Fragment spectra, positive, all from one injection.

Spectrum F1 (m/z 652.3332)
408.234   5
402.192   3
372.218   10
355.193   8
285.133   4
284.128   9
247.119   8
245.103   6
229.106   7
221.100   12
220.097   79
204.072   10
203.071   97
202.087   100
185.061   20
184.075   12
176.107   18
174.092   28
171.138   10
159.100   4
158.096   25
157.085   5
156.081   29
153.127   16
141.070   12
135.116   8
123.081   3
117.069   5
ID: Tentative formulas, best first: C33H50NO12+, score 0.60. Top candidate: [M+NH4]+ of C33H46O12. Assuming C33H50NO12+: main product ions: 372.218 C22H30NO4+, 284.128 C17H18NO3+, 247.119 C11H19O6+, 245.103 C11H17O6+, 229.106 C11H17O5+, 220.097 C12H14NO3+, 203.071 C12H11O3+, 202.087 C12H12NO2+, 185.061 C12H9O2+, 184.075 C12H10NO+, 176.107 C11H14NO+, 174.092 C11H12NO+, 171.138 C10H19O2+, 158.096 C11H12N+, 156.081 C11H10N+, 153.127 C10H17O+, 141.070 C11H9+, 135.116 C10H15+, 117.069 C9H9+. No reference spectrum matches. Retention time: 3.9 min.

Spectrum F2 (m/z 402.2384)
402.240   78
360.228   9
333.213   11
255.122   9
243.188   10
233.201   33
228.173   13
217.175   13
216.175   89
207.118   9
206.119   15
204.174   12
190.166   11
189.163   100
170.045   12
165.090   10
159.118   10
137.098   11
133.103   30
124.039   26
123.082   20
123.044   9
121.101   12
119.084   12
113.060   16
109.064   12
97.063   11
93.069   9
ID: Low-mass fragments fit 124.039 C6H6NO2+, 121.101 C9H13+, 113.060 C6H9O2+, 93.069 C7H9+. Formula: undetermined. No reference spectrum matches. Retention time: 3.9 min.

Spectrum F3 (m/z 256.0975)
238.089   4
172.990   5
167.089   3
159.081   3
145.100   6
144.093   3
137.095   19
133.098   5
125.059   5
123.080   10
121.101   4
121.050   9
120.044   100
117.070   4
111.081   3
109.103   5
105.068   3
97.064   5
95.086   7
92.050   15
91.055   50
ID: C15H14NO3+; most likely C15H13NO3 as [M+H]+. No structure assigned. Confidence 0.89. Retention time: 4.0 min.
Peaks:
92.050 C6H6N+
97.064 C6H9O+
120.044 C7H6NO+
Possible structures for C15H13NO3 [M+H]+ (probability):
2-(2-phenylacetamido)benzoic Acid, O=C(Cc1ccccc1)Nc1ccccc1C(=O)O: 39%
none of these: 61%

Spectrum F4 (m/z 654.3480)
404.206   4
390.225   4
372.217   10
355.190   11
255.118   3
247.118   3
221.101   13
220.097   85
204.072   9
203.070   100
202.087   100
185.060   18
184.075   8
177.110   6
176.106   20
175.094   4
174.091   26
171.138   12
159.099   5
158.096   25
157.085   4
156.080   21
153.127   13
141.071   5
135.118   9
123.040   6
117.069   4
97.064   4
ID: Low-mass fragments fit 171.138 C10H19O2+, 158.096 C11H12N+. Formula: undetermined. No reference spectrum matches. Retention time: 4.0 min.

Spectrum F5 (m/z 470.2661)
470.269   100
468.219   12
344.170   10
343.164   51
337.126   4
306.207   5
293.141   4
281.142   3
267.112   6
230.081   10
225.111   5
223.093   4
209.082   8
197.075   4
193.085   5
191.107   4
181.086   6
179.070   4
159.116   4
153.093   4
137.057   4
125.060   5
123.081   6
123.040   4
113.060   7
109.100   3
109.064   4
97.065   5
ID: Low-mass fragments fit 159.116 C12H15+, 125.060 C7H9O2+, 113.060 C6H9O2+, 97.065 C6H9O+. Formula: undetermined. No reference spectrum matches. Retention time: 4.0 min.

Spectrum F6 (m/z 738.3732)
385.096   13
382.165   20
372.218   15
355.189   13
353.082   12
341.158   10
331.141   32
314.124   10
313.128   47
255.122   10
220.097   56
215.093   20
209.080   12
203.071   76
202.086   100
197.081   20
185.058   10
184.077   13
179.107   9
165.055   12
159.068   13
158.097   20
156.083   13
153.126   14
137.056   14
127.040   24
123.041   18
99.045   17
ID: Low-mass fragments fit 158.097 C11H12N+, 99.045 C5H7O2+. Formula: undetermined. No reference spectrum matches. Retention time: 4.0 min.

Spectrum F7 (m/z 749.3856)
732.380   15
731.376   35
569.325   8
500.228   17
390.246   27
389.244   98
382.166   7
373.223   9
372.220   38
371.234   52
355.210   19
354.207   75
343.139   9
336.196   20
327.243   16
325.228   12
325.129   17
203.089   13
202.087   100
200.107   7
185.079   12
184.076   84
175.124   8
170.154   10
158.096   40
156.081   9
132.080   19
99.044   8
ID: Mass differences fit H2O to 731.376. Low-mass fragments fit 158.096 C11H12N+, 156.081 C11H10N+, 132.080 C9H10N+, 99.044 C5H7O2+. Formula: undetermined. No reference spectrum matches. Retention time: 4.1 min.

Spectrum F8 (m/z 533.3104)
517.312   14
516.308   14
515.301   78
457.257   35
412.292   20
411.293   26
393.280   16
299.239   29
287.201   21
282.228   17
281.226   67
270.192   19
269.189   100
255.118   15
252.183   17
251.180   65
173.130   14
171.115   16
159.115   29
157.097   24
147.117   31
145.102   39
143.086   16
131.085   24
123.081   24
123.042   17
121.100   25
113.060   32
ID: The ion is C30H45O8+. This scan alone may not settle the call. Confidence 0.96. Retention time: 4.1 min.
Peaks:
113.060 C6H9O2+
131.085 C10H11+
143.086 C11H11+
145.102 C11H13+
147.117 C11H15+
251.180 C19H23+
269.189 C19H25O+
281.226 C21H29+
287.201 C19H27O2+
393.280 C27H37O2+
457.257 C27H37O6+
515.301 C30H43O7+
516.308 C30H44O7+•

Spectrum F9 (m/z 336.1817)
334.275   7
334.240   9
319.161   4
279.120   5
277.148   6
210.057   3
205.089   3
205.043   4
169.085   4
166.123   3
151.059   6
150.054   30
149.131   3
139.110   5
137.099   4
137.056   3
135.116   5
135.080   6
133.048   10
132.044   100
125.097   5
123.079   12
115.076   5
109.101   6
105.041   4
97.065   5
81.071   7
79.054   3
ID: Low-mass fragments fit 135.080 C9H11O+, 109.101 C8H13+, 97.065 C6H9O+. Formula: undetermined. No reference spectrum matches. Retention time: 4.1 min.

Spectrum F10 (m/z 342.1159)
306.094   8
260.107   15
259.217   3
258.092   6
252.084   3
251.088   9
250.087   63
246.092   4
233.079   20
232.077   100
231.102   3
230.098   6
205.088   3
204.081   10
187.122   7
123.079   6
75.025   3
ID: Tentative formulas, best first: C19H20NO3S+, score 0.70. Top candidate: [M+H]+ of C19H19NO3S. Assuming C19H20NO3S+: fragments: 306.094 C19H16NOS+, 260.107 C18H14NO+, 258.092 C18H12NO+, 250.087 C16H12NO2+, 232.077 C16H10NO+, 204.081 C15H10N+. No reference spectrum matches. Retention time: 4.2 min.

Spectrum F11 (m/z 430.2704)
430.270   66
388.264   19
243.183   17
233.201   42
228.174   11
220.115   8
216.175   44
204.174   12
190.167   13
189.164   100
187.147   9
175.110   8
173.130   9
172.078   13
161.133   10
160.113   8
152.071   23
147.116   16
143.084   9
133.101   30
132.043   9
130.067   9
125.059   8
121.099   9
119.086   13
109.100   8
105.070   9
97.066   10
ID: Ion formula probably C24H36N3O4+. Confidence 0.80. Retention time: 4.2 min.
Peaks:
105.070 C8H9+
119.086 C9H11+
125.059 C7H9O2+
133.101 C10H13+
147.116 C11H15+
152.071 C8H10NO2+
160.113 C11H14N+
161.133 C12H17+
189.164 C14H21+
216.175 C15H22N+
233.201 C15H25N2+

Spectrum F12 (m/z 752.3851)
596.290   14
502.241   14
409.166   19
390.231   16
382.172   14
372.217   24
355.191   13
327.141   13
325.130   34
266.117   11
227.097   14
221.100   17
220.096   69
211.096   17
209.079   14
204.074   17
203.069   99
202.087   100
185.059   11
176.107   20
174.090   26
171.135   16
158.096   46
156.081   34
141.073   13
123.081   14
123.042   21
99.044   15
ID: Low-mass fragments fit 158.096 C11H12N+, 156.081 C11H10N+. Formula: undetermined. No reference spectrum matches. Retention time: 4.2 min.

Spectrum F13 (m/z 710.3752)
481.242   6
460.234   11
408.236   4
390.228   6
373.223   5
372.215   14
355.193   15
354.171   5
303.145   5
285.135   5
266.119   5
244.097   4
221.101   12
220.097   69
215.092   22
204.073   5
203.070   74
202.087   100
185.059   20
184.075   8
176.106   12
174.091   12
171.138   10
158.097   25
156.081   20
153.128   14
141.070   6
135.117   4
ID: Tentative formulas, best first: C36H56NO13+, score 0.58. Top candidate: [M+NH4]+ of C36H52O13. Assuming C36H56NO13+: main product ions: 481.242 C25H37O9+, 460.234 C25H34NO7+, 390.228 C22H32NO5+, 373.223 C19H33O7+, 354.171 C21H24NO4+, 303.145 C14H23O7+, 244.097 C14H14NO3+, 220.097 C12H14NO3+, 215.092 C10H15O5+, 203.070 C12H11O3+, 202.087 C12H12NO2+, 185.059 C12H9O2+, 184.075 C12H10NO+, 176.106 C11H14NO+, 174.091 C11H12NO+, 171.138 C10H19O2+, 158.097 C11H12N+, 156.081 C11H10N+, 153.128 C10H17O+, 141.070 C11H9+, 135.117 C10H15+. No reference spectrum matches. Retention time: 4.3 min.

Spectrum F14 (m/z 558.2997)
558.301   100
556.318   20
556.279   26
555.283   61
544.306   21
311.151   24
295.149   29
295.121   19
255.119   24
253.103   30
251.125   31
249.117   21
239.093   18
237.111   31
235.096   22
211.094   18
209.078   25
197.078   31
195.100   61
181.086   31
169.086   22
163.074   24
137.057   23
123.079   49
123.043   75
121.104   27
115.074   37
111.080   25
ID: Low-mass fragments fit 169.086 C9H13O3+, 111.080 C7H11O+. Formula: undetermined. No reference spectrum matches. Retention time: 4.3 min.

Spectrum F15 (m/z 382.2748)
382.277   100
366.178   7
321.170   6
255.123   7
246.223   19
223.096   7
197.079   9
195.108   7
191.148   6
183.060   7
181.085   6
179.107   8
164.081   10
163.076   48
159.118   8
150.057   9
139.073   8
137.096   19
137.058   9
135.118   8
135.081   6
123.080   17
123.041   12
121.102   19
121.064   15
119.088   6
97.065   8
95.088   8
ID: Tentative formulas, best first: C25H36NO2+, score 0.70. Assuming C25H36NO2+: main product ions: 246.223 C17H28N+, 179.107 C11H15O2+, 163.076 C10H11O2+, 137.096 C9H13O+, 135.118 C10H15+, 135.081 C9H11O+, 121.102 C9H13+, 97.065 C6H9O+. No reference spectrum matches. Retention time: 4.3 min.

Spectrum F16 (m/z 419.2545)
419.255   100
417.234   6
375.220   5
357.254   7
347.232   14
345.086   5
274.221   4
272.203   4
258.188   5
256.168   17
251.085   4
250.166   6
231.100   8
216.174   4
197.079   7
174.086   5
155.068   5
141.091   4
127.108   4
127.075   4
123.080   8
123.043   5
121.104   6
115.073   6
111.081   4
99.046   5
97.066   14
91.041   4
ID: Mass differences fit C8H13NO5 to 216.174. Low-mass fragments fit 141.091 C8H13O2+. Formula: undetermined. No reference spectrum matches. Retention time: 4.3 min.

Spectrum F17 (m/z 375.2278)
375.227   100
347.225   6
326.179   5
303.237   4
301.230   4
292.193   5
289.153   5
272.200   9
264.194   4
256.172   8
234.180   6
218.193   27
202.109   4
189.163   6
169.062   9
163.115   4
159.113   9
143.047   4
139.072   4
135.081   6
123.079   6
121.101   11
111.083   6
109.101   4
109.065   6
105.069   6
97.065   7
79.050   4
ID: Low-mass fragments fit 159.113 C7H15N2O2+, 121.101 C9H13+, 109.101 C8H13+, 109.065 C7H9O+, 105.069 C8H9+, 97.065 C6H9O+. Formula: undetermined. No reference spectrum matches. Retention time: 4.3 min.

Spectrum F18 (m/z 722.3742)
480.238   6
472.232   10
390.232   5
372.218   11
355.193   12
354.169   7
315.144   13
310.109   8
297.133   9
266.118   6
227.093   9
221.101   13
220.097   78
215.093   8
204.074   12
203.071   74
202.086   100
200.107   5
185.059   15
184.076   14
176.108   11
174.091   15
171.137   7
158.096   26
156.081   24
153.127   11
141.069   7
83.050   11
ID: Low-mass fragments fit 158.096 C11H12N+, 156.081 C11H10N+, 153.127 C10H17O+, 83.050 C5H7O+. Formula: undetermined. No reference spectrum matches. Retention time: 4.4 min.

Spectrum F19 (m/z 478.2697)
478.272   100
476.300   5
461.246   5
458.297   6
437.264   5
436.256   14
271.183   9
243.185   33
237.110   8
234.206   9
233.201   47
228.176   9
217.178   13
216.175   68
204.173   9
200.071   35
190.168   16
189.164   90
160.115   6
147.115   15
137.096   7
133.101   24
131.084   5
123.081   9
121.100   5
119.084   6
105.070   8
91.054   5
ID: Ion formula probably C28H36N3O4+. Confidence 0.54. Retention time: 4.4 min.
Peaks:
91.054 C7H7+
105.070 C8H9+
133.101 C10H13+
137.096 C9H13O+
189.164 C14H21+
200.071 C12H10NO2+
216.175 C15H22N+
228.176 C16H22N+
233.201 C15H25N2+
243.185 C16H23N2+
461.246 C28H33N2O4+
478.272 C28H36N3O4+ precursor

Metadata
Source: Lophiostoma corticola
Instrument: impact HD
Preparation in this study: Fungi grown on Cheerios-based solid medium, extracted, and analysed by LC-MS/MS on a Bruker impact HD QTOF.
Sample metadata: material: fungal culture extract; medium: Cheerios-based medium
Project: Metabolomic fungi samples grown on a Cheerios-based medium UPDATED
Tags: Metabolomic, fungi, Microbes, Cheerios
